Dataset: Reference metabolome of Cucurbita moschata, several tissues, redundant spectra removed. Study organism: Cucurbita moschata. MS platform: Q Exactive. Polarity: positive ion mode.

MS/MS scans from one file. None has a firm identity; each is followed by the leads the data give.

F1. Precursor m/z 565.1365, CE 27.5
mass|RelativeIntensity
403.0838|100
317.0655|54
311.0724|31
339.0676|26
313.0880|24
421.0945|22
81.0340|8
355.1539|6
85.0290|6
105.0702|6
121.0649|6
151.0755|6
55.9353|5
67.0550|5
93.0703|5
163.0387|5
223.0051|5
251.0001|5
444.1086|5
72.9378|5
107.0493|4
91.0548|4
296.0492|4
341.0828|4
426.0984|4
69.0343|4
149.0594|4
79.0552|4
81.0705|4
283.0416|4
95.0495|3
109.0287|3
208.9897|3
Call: Losses from the precursor: C6H10O5 to 403.0838. Fragments with one fitting formula: 121.0649 C8H9O+, 105.0702 C8H9+, 85.0290 C4H5O2+, 81.0340 C5H5O+. No formula scored well. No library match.

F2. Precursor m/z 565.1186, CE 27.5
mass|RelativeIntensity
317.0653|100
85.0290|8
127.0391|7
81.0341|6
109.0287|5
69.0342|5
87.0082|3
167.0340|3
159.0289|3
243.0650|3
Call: Composition C25H25O15+; not identified further.

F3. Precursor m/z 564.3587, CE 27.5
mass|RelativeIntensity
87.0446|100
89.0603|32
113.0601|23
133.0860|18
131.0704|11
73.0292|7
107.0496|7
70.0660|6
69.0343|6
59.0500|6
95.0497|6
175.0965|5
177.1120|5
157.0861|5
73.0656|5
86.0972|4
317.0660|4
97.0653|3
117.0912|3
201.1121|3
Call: [M+NH4]+ of C24H50O13, probably dodecaethylene glycol, OCCOCCOCCOCCOCCOCCOCCOCCOCCOCCOCCOCCO. (p = 0.84).
Assigned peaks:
59.0500: C3H7O+
69.0343: C4H5O+
73.0292: C3H5O2+
73.0656: C4H9O+
87.0446: C4H7O2+
89.0603: C4H9O2+ (piece *CCOCCO)
95.0497: C6H7O+
107.0496: C7H7O+
113.0601: C6H9O2+
131.0704: C6H11O3+
133.0860: C6H13O3+ (piece *CCOCCOCCO)
157.0861: C8H13O3+
175.0965: C8H15O4+
177.1120: C8H17O4+ (piece *CCOCCOCCOCCO)
Structure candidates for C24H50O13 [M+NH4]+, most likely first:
84% dodecaethylene glycol, OCCOCCOCCOCCOCCOCCOCCOCCOCCOCCOCCOCCO
16% not listed

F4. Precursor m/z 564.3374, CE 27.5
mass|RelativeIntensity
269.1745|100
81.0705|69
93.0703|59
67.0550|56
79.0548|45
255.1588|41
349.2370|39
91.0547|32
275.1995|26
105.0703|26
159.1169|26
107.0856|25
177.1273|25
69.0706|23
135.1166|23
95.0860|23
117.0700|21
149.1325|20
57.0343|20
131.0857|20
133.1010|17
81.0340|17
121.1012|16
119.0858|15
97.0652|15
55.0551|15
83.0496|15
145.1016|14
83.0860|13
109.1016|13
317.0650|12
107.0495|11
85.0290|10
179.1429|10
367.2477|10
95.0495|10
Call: Ion C27H50NO11+, likely [M+NH4]+ of C27H46O11; structure open. (p = 0.95).
Assigned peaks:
55.0551: C4H7+
57.0343: C3H5O+
67.0550: C5H7+
69.0706: C5H9+
79.0548: C6H7+
81.0340: C5H5O+
81.0705: C6H9+
83.0496: C5H7O+
83.0860: C6H11+
85.0290: C4H5O2+
91.0547: C7H7+
93.0703: C7H9+
95.0495: C6H7O+
95.0860: C7H11+
97.0652: C6H9O+
105.0703: C8H9+
107.0495: C7H7O+
107.0856: C8H11+
109.1016: C8H13+
117.0700: C9H9+
119.0858: C9H11+
121.1012: C9H13+
131.0857: C10H11+
133.1010: C10H13+
135.1166: C10H15+
145.1016: C11H13+
149.1325: C11H17+
159.1169: C12H15+
177.1273: C12H17O+
179.1429: C12H19O+
255.1588: C14H23O4+
367.2477: C21H35O5+ (C6H15NO6 lost)

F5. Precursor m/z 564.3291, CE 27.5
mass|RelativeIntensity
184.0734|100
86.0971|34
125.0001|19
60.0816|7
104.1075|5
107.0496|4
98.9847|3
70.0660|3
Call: Best ion formula, uncertain: C27H51NO9P+. Likely class: Glycerophospholipids. (p = 0.76).
Assigned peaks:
60.0816: C3H10N+
86.0971: C5H12N+
104.1075: C5H14NO+
107.0496: C7H7O+
125.0001: C2H6O4P+
184.0734: C5H15NO4P+

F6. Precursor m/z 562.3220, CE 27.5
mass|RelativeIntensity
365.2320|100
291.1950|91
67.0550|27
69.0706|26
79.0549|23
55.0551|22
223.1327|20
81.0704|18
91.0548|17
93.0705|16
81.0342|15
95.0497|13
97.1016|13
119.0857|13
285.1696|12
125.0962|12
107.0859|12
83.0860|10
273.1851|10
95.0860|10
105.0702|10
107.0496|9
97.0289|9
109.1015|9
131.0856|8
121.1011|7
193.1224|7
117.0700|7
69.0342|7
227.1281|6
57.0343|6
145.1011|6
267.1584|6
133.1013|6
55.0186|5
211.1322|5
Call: Ion C27H48NO11+, likely [M+NH4]+ of C27H44O11; structure open. (p = 0.87).
Assigned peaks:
55.0186: C3H3O+
55.0551: C4H7+
57.0343: C3H5O+
67.0550: C5H7+
69.0342: C4H5O+
69.0706: C5H9+
79.0549: C6H7+
81.0342: C5H5O+
81.0704: C6H9+
83.0860: C6H11+
91.0548: C7H7+
93.0705: C7H9+
95.0497: C6H7O+
95.0860: C7H11+
97.0289: C5H5O2+
97.1016: C7H13+
105.0702: C8H9+
107.0496: C7H7O+
107.0859: C8H11+
109.1015: C8H13+
117.0700: C9H9+
119.0857: C9H11+
121.1011: C9H13+
125.0962: C8H13O+
131.0856: C10H11+
133.1013: C10H13+
145.1011: C11H13+
193.1224: C12H17O2+
223.1327: C13H19O3+
227.1281: C12H19O4+
273.1851: C18H25O2+
285.1696: C15H25O5+

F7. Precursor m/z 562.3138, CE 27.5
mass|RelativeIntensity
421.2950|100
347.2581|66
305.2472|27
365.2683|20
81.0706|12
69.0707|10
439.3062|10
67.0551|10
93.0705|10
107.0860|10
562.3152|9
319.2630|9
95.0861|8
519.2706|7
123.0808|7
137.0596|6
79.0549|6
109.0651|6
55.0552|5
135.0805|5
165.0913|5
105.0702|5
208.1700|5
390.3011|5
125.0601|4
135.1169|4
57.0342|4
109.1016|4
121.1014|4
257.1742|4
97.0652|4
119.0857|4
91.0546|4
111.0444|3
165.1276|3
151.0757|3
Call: Losses from the precursor: C2H8NO4P to 421.2950. Fragments with one fitting formula: 135.0805 C9H11O+, 123.0808 C8H11O+, 109.0651 C7H9O+, 107.0860 C8H11+, 95.0861 C7H11+, 93.0705 C7H9+, 81.0706 C6H9+, 79.0549 C6H7+. No formula scored well. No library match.

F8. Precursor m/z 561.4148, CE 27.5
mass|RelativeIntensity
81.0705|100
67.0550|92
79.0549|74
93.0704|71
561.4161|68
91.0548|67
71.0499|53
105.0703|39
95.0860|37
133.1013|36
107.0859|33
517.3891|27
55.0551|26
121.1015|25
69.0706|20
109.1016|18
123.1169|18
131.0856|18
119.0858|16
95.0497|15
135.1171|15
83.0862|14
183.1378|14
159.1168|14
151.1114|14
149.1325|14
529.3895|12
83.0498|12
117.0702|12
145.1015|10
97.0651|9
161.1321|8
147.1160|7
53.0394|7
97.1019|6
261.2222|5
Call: Best ion formula, uncertain: C34H57O6+. (p = 0.59).
Assigned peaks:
53.0394: C4H5+
55.0551: C4H7+
67.0550: C5H7+
69.0706: C5H9+
71.0499: C4H7O+
79.0549: C6H7+
81.0705: C6H9+
83.0498: C5H7O+
83.0862: C6H11+
91.0548: C7H7+
93.0704: C7H9+
95.0497: C6H7O+
95.0860: C7H11+
97.0651: C6H9O+
97.1019: C7H13+
105.0703: C8H9+
107.0859: C8H11+
109.1016: C8H13+
117.0702: C9H9+
119.0858: C9H11+
121.1015: C9H13+
123.1169: C9H15+
131.0856: C10H11+
133.1013: C10H13+
135.1171: C10H15+
145.1015: C11H13+
149.1325: C11H17+
151.1114: C10H15O+
159.1168: C12H15+
161.1321: C12H17+
183.1378: C11H19O2+
261.2222: C18H29O+
517.3891: C32H53O5+ (C2H4O lost)
529.3895: C33H53O5+ (CH4O lost)
561.4161: C34H57O6+ (precursor)

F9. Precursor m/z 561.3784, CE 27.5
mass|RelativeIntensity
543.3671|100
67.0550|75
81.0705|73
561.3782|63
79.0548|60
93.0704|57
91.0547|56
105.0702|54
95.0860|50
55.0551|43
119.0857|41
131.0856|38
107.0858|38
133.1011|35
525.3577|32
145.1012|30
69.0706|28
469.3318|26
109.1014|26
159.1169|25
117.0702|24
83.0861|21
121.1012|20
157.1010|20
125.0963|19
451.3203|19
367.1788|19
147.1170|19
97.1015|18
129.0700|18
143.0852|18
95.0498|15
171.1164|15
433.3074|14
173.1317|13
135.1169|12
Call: Ion C33H53O7+, likely [M+H]+ of C33H52O7; structure open. (p = 0.75).
Assigned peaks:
55.0551: C4H7+
67.0550: C5H7+
69.0706: C5H9+
79.0548: C6H7+
81.0705: C6H9+
83.0861: C6H11+
91.0547: C7H7+
93.0704: C7H9+
95.0498: C6H7O+
95.0860: C7H11+
97.1015: C7H13+
105.0702: C8H9+
107.0858: C8H11+
109.1014: C8H13+
117.0702: C9H9+
119.0857: C9H11+
121.1012: C9H13+
125.0963: C8H13O+
129.0700: C10H9+
131.0856: C10H11+
133.1011: C10H13+
135.1169: C10H15+
143.0852: C11H11+
145.1012: C11H13+
147.1170: C11H15+
157.1010: C12H13+
159.1169: C12H15+
171.1164: C13H15+
469.3318: C30H45O4+ (C3H8O3 lost)
525.3577: C33H49O5+ (2 H2O lost)
561.3782: C33H53O7+ (precursor)

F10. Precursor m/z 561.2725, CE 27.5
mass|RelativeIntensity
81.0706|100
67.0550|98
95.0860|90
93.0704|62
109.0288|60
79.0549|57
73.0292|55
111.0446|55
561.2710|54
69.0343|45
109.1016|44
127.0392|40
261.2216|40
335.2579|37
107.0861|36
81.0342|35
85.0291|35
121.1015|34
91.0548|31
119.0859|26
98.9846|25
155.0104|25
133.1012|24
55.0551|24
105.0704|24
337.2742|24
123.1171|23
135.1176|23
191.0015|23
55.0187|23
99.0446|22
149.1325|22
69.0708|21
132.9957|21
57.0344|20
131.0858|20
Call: Fragments with one fitting formula: 149.1325 C11H17+, 135.1176 C10H15+, 133.1012 C10H13+, 131.0858 C10H11+, 127.0392 C6H7O3+, 123.1171 C9H15+, 121.1015 C9H13+, 119.0859 C9H11+, 111.0446 C6H7O2+, 109.1016 C8H13+, 109.0288 C6H5O2+, 107.0861 C8H11+, 105.0704 C8H9+, 99.0446 C5H7O2+, 95.0860 C7H11+, 93.0704 C7H9+, 91.0548 C7H7+, 85.0291 C4H5O2+, 81.0706 C6H9+, 81.0342 C5H5O+, 79.0549 C6H7+. No formula scored well. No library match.

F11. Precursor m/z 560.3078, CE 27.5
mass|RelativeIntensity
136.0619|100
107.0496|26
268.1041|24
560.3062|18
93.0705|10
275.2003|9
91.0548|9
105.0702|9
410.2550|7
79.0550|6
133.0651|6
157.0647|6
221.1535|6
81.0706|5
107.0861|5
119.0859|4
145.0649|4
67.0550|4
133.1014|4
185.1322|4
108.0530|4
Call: Fragments with one fitting formula: 157.0647 C11H9O+, 136.0619 C5H6N5+, 107.0496 C7H7O+, 105.0702 C8H9+, 93.0705 C7H9+, 91.0548 C7H7+, 81.0706 C6H9+. Formula candidates: C28H42N5O7+ (89% of fragment height). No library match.

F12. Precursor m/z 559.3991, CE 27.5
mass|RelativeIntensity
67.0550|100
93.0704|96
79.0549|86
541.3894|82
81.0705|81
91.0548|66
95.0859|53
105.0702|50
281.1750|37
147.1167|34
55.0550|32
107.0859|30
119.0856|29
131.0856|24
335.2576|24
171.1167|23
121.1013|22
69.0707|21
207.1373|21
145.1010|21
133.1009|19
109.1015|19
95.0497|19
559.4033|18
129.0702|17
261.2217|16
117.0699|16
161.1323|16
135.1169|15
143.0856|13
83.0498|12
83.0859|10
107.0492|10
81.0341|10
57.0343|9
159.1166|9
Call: Best ion formula, uncertain: C34H55O6+. (p = 0.81).
Assigned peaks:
55.0550: C4H7+
57.0343: C3H5O+
67.0550: C5H7+
69.0707: C5H9+
79.0549: C6H7+
81.0341: C5H5O+
81.0705: C6H9+
83.0498: C5H7O+
83.0859: C6H11+
91.0548: C7H7+
93.0704: C7H9+
95.0497: C6H7O+
95.0859: C7H11+
105.0702: C8H9+
107.0492: C7H7O+
107.0859: C8H11+
109.1015: C8H13+
117.0699: C9H9+
119.0856: C9H11+
121.1013: C9H13+
129.0702: C10H9+
131.0856: C10H11+
133.1009: C10H13+
135.1169: C10H15+
143.0856: C11H11+
145.1010: C11H13+
147.1167: C11H15+
159.1166: C12H15+
161.1323: C12H17+
171.1167: C13H15+
261.2217: C18H29O+
281.1750: C16H25O4+
541.3894: C34H53O5+ (H2O lost)
559.4033: C34H55O6+ (precursor)

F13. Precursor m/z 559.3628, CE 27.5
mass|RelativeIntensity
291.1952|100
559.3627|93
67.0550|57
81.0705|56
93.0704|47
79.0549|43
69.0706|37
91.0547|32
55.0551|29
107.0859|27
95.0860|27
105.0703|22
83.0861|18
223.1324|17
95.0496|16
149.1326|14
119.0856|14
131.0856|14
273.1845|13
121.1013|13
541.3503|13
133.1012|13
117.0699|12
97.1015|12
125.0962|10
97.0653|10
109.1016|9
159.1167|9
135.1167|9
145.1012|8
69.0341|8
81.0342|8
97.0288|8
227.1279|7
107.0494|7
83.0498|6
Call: Composition C33H51O7+; not identified further. (p = 0.94).
Assigned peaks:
55.0551: C4H7+
67.0550: C5H7+
69.0341: C4H5O+
69.0706: C5H9+
79.0549: C6H7+
81.0342: C5H5O+
81.0705: C6H9+
83.0498: C5H7O+
83.0861: C6H11+
91.0547: C7H7+
93.0704: C7H9+
95.0496: C6H7O+
95.0860: C7H11+
97.0288: C5H5O2+
97.0653: C6H9O+
97.1015: C7H13+
105.0703: C8H9+
107.0494: C7H7O+
107.0859: C8H11+
109.1016: C8H13+
117.0699: C9H9+
119.0856: C9H11+
121.1013: C9H13+
125.0962: C8H13O+
131.0856: C10H11+
133.1012: C10H13+
135.1167: C10H15+
145.1012: C11H13+
149.1326: C11H17+
159.1167: C12H15+
227.1279: C12H19O4+
559.3627: C33H51O7+ (precursor)

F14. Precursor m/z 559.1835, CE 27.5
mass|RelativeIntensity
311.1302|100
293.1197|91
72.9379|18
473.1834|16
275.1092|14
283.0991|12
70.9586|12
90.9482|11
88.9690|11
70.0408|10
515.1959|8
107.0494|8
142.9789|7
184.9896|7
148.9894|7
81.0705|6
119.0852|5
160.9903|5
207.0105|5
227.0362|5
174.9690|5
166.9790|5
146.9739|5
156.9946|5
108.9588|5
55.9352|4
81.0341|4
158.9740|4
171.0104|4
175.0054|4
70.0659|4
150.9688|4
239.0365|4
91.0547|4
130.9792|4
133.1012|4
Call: Losses from the precursor: C3H2O3 to 473.1834. Fragments with one fitting formula: 107.0494 C7H7O+, 81.0705 C6H9+. No formula scored well. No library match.

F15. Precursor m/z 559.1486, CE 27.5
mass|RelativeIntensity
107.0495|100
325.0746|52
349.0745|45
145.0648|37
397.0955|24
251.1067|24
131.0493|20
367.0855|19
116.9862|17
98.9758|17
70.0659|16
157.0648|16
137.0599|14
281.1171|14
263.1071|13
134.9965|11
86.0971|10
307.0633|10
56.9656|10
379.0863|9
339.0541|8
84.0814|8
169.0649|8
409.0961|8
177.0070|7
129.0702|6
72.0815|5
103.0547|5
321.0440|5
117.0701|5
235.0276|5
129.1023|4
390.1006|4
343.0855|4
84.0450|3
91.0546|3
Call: Fragments with one fitting formula: 157.0648 C11H9O+, 145.0648 C10H9O+, 129.0702 C10H9+, 107.0495 C7H7O+, 86.0971 C5H12N+, 84.0814 C5H10N+, 72.0815 C4H10N+. No formula scored well. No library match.
